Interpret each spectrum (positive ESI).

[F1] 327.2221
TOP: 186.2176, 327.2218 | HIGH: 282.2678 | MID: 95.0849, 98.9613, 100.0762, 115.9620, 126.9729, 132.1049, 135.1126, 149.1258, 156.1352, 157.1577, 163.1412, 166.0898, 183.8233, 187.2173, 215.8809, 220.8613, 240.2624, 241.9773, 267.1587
Low-mass fragments fit 100.0762 C5H10NO+. Formula: undetermined. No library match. RT = 154 s

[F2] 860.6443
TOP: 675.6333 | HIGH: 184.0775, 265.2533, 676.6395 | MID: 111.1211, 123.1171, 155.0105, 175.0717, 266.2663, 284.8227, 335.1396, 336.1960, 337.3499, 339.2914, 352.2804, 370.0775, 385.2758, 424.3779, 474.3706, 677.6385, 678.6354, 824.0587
Low-mass fragments fit 123.1171 C9H15+. Formula: undetermined. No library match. RT = 175 s

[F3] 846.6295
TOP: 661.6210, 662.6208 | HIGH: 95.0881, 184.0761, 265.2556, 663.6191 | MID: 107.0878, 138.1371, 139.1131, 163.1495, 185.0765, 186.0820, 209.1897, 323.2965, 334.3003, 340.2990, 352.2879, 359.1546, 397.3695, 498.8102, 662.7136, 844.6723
Formula: undetermined. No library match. RT = 417 s

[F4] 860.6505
TOP: 675.6418, 676.6429 [C47H82NO+] | HIGH: 184.0758 [C12H10NO+], 352.2931, 677.6469 | MID: 107.0907, 109.1025, 125.1379, 135.1270, 142.1692, 189.1701, 265.2585, 282.8139, 284.8098, 319.3479, 411.3917, 476.3973, 577.5322, 662.6308, 675.7216, 676.7585, 678.6503
Best ion formula, uncertain: C51H91NO7P+. RT = 430 s

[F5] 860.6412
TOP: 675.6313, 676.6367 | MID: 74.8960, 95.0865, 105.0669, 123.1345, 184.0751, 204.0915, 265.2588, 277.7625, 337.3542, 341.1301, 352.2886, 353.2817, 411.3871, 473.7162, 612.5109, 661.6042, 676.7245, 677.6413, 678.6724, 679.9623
Low-mass fragments fit 95.0865 C7H11+. Formula: undetermined. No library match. RT = 432 s

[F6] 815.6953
TOP: 184.0726 [C5H15NO4P+] | HIGH: 185.0743 | MID: 104.1083, 118.0864 [C5H12NO2+], 120.9636, 137.0580 [C8H9O2+], 208.0063, 241.0365, 284.8238, 321.2367, 339.2827, 364.3859, 430.1733, 443.1658, 457.0058, 475.8769, 518.7770, 565.2991, 633.5742, 738.1879, 792.0181, 813.5431
Likely formula C47H95N2O6P ([M+H]+, ion C47H96N2O6P+). RT = 448 s

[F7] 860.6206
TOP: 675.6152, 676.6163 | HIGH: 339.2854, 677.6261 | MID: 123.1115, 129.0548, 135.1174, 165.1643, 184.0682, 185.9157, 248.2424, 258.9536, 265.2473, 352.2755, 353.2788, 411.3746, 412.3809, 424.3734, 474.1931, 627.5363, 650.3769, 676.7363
Low-mass fragments fit 165.1643 C12H21+, 135.1174 C10H15+. Formula: undetermined. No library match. RT = 880 s

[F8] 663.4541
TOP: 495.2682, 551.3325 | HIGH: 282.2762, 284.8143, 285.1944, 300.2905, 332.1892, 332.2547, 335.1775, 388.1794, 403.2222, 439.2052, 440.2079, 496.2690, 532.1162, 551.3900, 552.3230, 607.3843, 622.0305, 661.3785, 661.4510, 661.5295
Tentatively Tris(2,4-di-tert-butylphenyl)phosphate, CC(C)(C)c1ccc(OP(=O)(Oc2ccc(C(C)(C)C)cc2C(C)(C)C)Oc2ccc(C(C)(C)C)cc2C(C)(C)C)c(C(C)(C)C)c1 or a related isomer (C42H63O4P, [M+H]+). RT = 1129 s

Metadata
Mass spectrometer: maXis
Sample metadata: method: organic extract, maXis; run type: blank
Title: Human dataset
Tags: Human, Gastrointestinal tract
